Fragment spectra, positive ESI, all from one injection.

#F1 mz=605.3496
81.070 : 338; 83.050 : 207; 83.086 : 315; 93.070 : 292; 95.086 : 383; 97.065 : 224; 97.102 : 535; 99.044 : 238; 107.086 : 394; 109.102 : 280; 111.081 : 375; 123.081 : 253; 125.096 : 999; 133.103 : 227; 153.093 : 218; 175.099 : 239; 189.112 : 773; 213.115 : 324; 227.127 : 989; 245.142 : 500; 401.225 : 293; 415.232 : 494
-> C30H53O12+; most likely C30H52O12 as [M+H]+. No structure assigned. RT 4.5 min.

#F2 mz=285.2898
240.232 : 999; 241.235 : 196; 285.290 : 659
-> Mass differences fit C2H7N to 240.232. Likely N-[3-(Dimethylamino)propyl]dodecanamide, CCCCCCCCCCCC(=O)NCCCN(C)C or a close isomer (C17H36N2O, [M+H]+). RT 4.5 min.
Ranked candidates for C17H36N2O [M+H]+: N-[3-(Dimethylamino)propyl]dodecanamide, CCCCCCCCCCCC(=O)NCCCN(C)C 0.90; none of these 0.10

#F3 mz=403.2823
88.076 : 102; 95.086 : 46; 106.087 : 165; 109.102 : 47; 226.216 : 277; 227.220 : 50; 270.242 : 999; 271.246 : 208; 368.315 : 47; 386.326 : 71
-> By mass alone: 106.087 C4H12NO2+, 88.076 C4H10NO+. RT 4.6 min.

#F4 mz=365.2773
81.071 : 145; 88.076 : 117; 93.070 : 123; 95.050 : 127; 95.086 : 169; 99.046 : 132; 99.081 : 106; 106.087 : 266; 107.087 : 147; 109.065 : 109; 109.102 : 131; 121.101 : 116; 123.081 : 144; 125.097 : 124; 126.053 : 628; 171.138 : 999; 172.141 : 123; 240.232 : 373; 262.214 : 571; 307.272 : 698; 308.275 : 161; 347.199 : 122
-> By mass alone: 171.138 C10H19O2+, 123.081 C8H11O+, 106.087 C4H12NO2+, 95.086 C7H11+, 81.071 C6H9+. RT 4.6 min.

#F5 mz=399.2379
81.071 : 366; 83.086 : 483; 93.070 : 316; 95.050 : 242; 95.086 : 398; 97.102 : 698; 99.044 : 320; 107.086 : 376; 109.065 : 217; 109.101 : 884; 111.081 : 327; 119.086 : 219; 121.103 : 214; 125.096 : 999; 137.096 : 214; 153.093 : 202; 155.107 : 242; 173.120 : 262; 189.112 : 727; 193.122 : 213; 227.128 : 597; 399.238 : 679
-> C21H35O7+; most likely C21H34O7 as [M+H]+. No structure assigned. RT 4.6 min.

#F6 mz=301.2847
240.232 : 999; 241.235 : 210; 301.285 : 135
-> Likely lauramidopropyl dimethylamine oxide, CCCCCCCCCCCC(=O)NCCC[N+](C)(C)[O-] or a close isomer (C17H36N2O2, [M+H]+). Likely class: Fatty Acyls. RT 4.6 min.
Ranked candidates for C17H36N2O2 [M+H]+: lauramidopropyl dimethylamine oxide, CCCCCCCCCCCC(=O)NCCC[N+](C)(C)[O-] 0.76; none of these 0.24

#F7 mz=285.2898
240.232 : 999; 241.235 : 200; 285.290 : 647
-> Mass differences fit C2H7N to 240.232. Likely N-[3-(Dimethylamino)propyl]dodecanamide, CCCCCCCCCCCC(=O)NCCCN(C)C or a close isomer (C17H36N2O, [M+H]+). Likely class: Fatty Acyls. RT 4.6 min.
Ranked candidates for C17H36N2O [M+H]+: N-[3-(Dimethylamino)propyl]dodecanamide, CCCCCCCCCCCC(=O)NCCCN(C)C 0.90; none of these 0.10

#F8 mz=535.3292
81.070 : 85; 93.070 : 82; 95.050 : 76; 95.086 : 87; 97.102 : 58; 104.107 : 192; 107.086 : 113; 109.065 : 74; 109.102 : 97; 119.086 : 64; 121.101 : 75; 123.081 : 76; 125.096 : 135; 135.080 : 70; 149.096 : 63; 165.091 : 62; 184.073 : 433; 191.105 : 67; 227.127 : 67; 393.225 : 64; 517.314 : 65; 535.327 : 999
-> By mass alone: 125.096 C8H13O+, 109.102 C8H13+, 107.086 C8H11+, 104.107 C5H14NO+, 95.086 C7H11+. Commonly read as 104.107 (choline), though other structures fit. RT 4.6 min.

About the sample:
Sample origin: Homo sapiens
MS platform: Q Exactive
Preparation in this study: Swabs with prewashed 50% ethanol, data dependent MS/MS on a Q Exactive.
Run details: extract: 50% ethanol swab; material: skin or object surface swab
Data set: MS Group 4 Person 4.1 through 4.4
